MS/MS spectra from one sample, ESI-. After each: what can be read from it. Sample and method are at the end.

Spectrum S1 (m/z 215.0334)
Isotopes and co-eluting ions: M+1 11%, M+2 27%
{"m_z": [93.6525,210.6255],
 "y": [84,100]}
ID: Ion formula probably C5H12O7P-. This scan alone may not settle the call. Some main peaks are unassigned, so the spectrum may be mixed. RT = 0.8 min Energy setting: 30.

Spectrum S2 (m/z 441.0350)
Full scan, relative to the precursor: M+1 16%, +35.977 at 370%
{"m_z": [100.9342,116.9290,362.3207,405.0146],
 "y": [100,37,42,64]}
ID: Reads as inorganic or metal-containing ion. This scan alone may not settle the call. Estimated probability 0.78. RT = 0.8 min Energy setting: 30.

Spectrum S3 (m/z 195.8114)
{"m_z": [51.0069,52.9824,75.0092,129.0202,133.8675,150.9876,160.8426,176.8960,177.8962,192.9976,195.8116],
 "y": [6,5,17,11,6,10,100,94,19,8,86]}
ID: Reads as inorganic or metal-containing ion. Estimated probability 0.80. RT = 0.7 min Energy setting: 30.

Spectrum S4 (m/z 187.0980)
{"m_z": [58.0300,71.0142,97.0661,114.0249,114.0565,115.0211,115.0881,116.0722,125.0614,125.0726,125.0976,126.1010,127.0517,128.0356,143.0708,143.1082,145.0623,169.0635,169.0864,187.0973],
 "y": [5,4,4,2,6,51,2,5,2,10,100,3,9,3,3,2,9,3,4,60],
 "ion": ["","C3H3O2-","","","","","","","","","C8H13O-","","","","","","","","","precursor"]}
ID: Ion C9H15O4-, likely [M-H]- of C9H16O4; structure open. Estimated probability 0.84. The spectrum may be mixed. RT = 0.7 min Energy setting: 30.
Structure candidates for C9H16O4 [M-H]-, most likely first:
  0.22 Azelaic acid, O=C(O)CCCCCCCC(=O)O
  0.78 none of these

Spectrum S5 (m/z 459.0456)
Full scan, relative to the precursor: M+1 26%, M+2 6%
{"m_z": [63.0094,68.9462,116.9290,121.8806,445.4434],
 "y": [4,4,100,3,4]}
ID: Reads as inorganic or metal-containing ion. Estimated probability 0.65. RT = 0.8 min Energy setting: 30.

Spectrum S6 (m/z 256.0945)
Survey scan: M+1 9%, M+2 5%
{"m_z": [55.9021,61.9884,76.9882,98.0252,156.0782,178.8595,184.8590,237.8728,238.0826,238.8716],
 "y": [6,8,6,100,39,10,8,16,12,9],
 "ion": ["","","CHO4-","C4H4NO2-","C6H10N3O2-","","","","",""]}
ID: Ion C10H14N3O5-, likely [M-H]- of C10H15N3O5; structure open. Estimated probability 0.72. RT = 0.7 min Energy setting: 30.

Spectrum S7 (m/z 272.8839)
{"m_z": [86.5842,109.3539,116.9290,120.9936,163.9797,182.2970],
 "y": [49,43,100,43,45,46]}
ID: Reads as inorganic or metal-containing ion. This scan alone may not settle the call. Estimated probability 0.78. RT = 0.8 min Energy setting: 30.

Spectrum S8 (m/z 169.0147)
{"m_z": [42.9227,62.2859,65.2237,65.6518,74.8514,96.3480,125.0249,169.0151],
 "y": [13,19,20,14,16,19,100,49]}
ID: Ion C7H5O5-, likely [M-H]- of C7H6O5; structure open. RT = 0.8 min Energy setting: 30.

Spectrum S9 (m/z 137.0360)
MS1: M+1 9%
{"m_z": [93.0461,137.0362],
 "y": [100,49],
 "ion": ["C5H5N2-","precursor"]}
ID: Ion C6H5N2O2-, likely [M-H]- of C6H6N2O2; structure open. This scan alone may not settle the call. Estimated probability 0.91. RT = 0.9 min Energy setting: 30.
Structure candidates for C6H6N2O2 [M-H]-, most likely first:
  0.33 Urocanic acid, O=C(O)C=Cc1cnc[nH]1
  0.05 6-aminonicotinic acid, Nc1ccc(C(=O)O)cn1
  0.04 2-methanimidoyl-1H-pyrrole-3-carboxylic acid, N=Cc1[nH]ccc1C(=O)O
  0.58 none of these

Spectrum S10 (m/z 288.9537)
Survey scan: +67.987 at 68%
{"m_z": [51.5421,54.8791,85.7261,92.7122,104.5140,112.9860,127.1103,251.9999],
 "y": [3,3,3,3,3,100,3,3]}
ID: Likely salt cluster ion: C4H5O9Na4-. This scan alone may not settle the call. Estimated probability 0.95. RT = 0.9 min Energy setting: 30.

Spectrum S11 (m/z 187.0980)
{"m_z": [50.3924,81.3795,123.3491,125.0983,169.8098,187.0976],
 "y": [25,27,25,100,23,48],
 "ion": ["","","","C8H13O-","","precursor"]}
ID: Ion C9H15O4-, likely [M-H]- of C9H16O4; structure open. This scan alone may not settle the call. Estimated probability 0.89. RT = 0.8 min Energy setting: 30.
Structure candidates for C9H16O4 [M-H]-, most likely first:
  0.47 Azelaic acid, O=C(O)CCCCCCCC(=O)O
  0.53 none of these

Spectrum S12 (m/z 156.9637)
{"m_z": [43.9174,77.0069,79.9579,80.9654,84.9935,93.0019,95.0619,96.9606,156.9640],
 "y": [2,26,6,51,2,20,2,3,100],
 "ion": ["","C2H5OS-","","HO3S-","","C2H5O2S-","","HO4S-","precursor"]}
ID: [M-H]- of C2H6O4S2; best candidate, uncertain: 1-hydroxy-2-sulfosulfanylethane, O=S(=O)(O)SCCO. Estimated probability 0.67. RT = 0.8 min Energy setting: 30.
Structure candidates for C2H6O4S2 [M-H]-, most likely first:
  0.67 1-hydroxy-2-sulfosulfanylethane, O=S(=O)(O)SCCO
  0.06 sulfosulfanyloxyethane, CCOSS(=O)(=O)O
  0.27 none of these

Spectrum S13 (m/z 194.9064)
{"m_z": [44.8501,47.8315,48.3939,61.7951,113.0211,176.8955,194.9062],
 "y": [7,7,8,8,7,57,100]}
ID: Reads as inorganic or metal-containing ion. This scan alone may not settle the call. Estimated probability 0.78. RT = 0.8 min Energy setting: 30.

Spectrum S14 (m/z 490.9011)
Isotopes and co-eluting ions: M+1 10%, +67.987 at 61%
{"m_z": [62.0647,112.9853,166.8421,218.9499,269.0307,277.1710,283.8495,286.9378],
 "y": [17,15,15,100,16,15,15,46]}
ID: Reads as inorganic or metal-containing ion. Estimated probability 0.80. RT = 0.9 min Energy setting: 30.

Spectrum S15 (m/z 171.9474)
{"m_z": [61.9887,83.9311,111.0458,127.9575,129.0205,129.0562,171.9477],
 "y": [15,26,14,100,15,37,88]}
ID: Losses from the precursor: CO2 to 127.9575. RT = 0.7 min Energy setting: 30.

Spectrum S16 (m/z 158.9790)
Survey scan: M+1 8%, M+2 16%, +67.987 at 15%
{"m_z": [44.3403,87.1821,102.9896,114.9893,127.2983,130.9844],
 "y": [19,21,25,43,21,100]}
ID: Likely magnesium adduct ion: MgC3H3O6-. Estimated probability 0.86. RT = 0.8 min Energy setting: 30.

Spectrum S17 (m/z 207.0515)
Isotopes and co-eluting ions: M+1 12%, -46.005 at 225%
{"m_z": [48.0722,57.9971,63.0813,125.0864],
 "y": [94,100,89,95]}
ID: Ion formula probably C7H11O7-. Some main peaks are unassigned, so the spectrum may be mixed. RT = 0.8 min Energy setting: 30.

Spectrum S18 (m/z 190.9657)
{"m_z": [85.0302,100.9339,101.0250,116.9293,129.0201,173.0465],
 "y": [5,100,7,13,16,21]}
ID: Reads as inorganic or metal-containing ion. This scan alone may not settle the call. Estimated probability 0.78. RT = 0.8 min Energy setting: 30.

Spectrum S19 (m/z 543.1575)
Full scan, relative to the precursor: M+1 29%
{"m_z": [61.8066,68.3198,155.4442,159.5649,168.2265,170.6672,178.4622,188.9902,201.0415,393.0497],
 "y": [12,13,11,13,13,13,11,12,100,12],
 "ion": ["","","","","","","","C2H5O10-","C8H9O6-",""]}
ID: Composition C20H31O17-; not identified further. Estimated probability 0.92. RT = 0.8 min Energy setting: 30.

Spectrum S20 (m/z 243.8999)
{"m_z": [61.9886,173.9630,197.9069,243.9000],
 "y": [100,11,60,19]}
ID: Reads as inorganic or metal-containing ion. Estimated probability 0.65. RT = 0.8 min Energy setting: 30.

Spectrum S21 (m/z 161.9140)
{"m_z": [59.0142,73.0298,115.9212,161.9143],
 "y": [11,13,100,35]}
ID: Reads as inorganic or metal-containing ion. Estimated probability 0.80. RT = 0.8 min Energy setting: 30.

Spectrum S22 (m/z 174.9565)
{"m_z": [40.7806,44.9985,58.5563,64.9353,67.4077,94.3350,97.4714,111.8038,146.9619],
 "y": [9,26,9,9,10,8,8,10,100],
 "ion": ["","CHO2-","","","","","","","H5O5P2-"]}
ID: Ion formula probably CH5O6P2-. This scan alone may not settle the call. Estimated probability 0.68. RT = 0.8 min Energy setting: 30.
Structure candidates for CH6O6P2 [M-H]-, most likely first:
  0.32 Medronic acid, O=P(O)(O)CP(=O)(O)O
  0.68 none of these

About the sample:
Sample origin: Chryseobacterium timonianum
Mass spectrometer: Thermo Orbitrap Exploris 120
Preparation in this study: Milk culture extracted with methanol and methyl tert-butyl ether, filtered 0.22 um; reversed-phase UHPLC (HSS T3) on Orbitrap, full scan m/z 70-1050, positive and negative ESI; Compound Discoverer.
Study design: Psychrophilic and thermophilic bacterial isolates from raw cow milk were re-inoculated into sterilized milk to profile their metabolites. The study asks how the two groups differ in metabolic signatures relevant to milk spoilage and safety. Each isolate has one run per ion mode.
Sample metadata: method: negative ion mode; strain: isolate C5; material: sterilized milk culture; group: psychrophile; treatment: psychrophilic isolate inoculated, 6.5 C for 10 days
Dataset: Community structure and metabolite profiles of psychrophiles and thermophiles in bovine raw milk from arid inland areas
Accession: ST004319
